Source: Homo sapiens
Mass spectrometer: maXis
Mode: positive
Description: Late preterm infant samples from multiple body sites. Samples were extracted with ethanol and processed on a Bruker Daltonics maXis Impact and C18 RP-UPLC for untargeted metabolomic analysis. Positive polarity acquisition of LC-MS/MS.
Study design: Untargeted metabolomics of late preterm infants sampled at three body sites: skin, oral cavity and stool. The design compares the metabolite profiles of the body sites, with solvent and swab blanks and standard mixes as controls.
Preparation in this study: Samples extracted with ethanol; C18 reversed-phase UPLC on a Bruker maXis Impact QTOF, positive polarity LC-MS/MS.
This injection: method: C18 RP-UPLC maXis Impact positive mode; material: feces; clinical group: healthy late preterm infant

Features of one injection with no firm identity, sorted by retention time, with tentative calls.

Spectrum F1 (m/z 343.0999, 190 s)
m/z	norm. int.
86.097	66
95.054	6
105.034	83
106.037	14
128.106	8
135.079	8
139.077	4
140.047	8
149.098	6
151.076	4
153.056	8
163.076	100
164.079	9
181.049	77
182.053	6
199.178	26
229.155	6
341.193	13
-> Losses from the precursor: C6H10O5 to 181.049. Small ions: 86.097 C5H12N+. Possible markers: 86.097 (leucine or isoleucine immonium).

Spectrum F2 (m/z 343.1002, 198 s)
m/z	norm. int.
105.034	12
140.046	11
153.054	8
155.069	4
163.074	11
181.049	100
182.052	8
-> Tentatively COc1cc(C(=O)OCC2OC(O)C(O)C(O)C2O)cc(OC)c1O or a related isomer (C15H20O10, [M+H-H2O]+).
Assigned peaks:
105.034 C7H5O+
153.054 C8H9O3+
155.069 C8H11O3+
163.074 C10H11O2+
181.049 C9H9O4+
Ranked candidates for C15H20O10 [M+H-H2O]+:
COc1cc(C(=O)OCC2OC(O)C(O)C(O)C2O)cc(OC)c1O (0.42)
Benzoic acid + 1O, 2MeO, O-Hex, COc1cc(C(=O)OC2OC(CO)C(O)C(O)C2O)cc(OC)c1O (0.08)
COc1cc(C(=O)OC2C(O)OC(CO)C(O)C2O)cc(OC)c1O (0.03)
COc1cc(C(=O)OC2C(O)C(O)OC(CO)C2O)cc(OC)c1O (in silico) (0.03)
other (0.44)

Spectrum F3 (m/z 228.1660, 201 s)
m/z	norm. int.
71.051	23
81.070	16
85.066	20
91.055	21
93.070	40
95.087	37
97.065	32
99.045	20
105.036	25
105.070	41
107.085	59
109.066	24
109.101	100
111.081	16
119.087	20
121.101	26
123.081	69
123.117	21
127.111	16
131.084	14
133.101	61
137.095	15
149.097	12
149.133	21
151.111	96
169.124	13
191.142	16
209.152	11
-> Ion C13H23O3+, likely [M+H]+ of C13H22O3; structure open. What was isolated is the M+1 isotope of that ion.

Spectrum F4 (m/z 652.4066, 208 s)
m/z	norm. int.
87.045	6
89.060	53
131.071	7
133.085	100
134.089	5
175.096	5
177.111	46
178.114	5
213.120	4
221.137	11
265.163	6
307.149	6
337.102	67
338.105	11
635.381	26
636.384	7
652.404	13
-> Tentatively HO-PEG14-OH, OCCOCCOCCOCCOCCOCCOCCOCCOCCOCCOCCOCCOCCOCCO or a related isomer (C28H58O15, [M+NH4]+). A better scan would help confirm this.
Assigned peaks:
87.045 C4H7O2+
89.060 C4H9O2+
131.071 C6H11O3+
133.085 C6H13O3+
175.096 C8H15O4+
177.111 C8H17O4+
221.137 C10H21O5+
265.163 C12H25O6+
307.149 C24H19+
635.381 C28H59O15+ (NH3 lost)
Ranked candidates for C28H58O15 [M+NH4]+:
HO-PEG14-OH, OCCOCCOCCOCCOCCOCCOCCOCCOCCOCCOCCOCCOCCOCCO (0.38)
other (0.62)

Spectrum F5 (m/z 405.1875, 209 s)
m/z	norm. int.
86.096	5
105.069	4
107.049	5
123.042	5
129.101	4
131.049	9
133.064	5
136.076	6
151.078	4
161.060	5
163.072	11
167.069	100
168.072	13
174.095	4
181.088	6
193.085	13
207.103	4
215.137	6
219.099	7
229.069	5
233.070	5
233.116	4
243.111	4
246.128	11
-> Ion C22H29O7+, likely [M+H]+ of C22H28O7; structure open.
Assigned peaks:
105.069 C8H9+
107.049 C7H7O+
131.049 C9H7O+
133.064 C9H9O+
161.060 C10H9O2+
167.069 C9H11O3+
181.088 C10H13O3+
193.085 C11H13O3+
207.103 C12H15O3+
229.069 C10H13O6+
233.116 C14H17O3+
Ranked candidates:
5,5'-Dimethoxysecoisolariciresinol, COc1cc(CC(CO)C(CO)Cc2cc(OC)c(O)c(OC)c2)cc(OC)c1O as [M+H-H2O]+ (0.14)
COc1cc(CCC(=O)CC(O)CCc2cc(OC)c(O)c(OC)c2)ccc1O as [M+H]+ (0.07)
COc1cc(CCC2CC(O)CC(c3cc(OC)c(O)c(OC)c3)O2)ccc1O as [M+H]+ (0.05)
other (0.74)

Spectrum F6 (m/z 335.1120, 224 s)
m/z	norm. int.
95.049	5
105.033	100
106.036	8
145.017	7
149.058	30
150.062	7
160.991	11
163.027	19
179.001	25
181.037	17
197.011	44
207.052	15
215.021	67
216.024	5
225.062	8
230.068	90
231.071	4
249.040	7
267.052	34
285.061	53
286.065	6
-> Reads as metal adduct ion.

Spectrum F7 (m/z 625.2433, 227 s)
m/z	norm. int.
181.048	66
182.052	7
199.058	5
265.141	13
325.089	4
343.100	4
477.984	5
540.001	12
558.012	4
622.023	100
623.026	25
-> Tentative composition C30H41O14+. A better scan would help confirm this. Much of the strong signal is not assigned to this ion.

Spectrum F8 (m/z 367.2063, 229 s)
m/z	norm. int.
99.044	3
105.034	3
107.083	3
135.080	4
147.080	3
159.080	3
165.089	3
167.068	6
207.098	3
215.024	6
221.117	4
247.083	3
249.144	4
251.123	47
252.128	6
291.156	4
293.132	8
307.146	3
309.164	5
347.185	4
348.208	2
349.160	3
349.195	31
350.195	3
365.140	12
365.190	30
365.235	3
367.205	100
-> Ranked ion formulas (unconfirmed): C15H31N2O8+ (score 0.36, explains 70%). Losses from the precursor: H2O to 349.195.
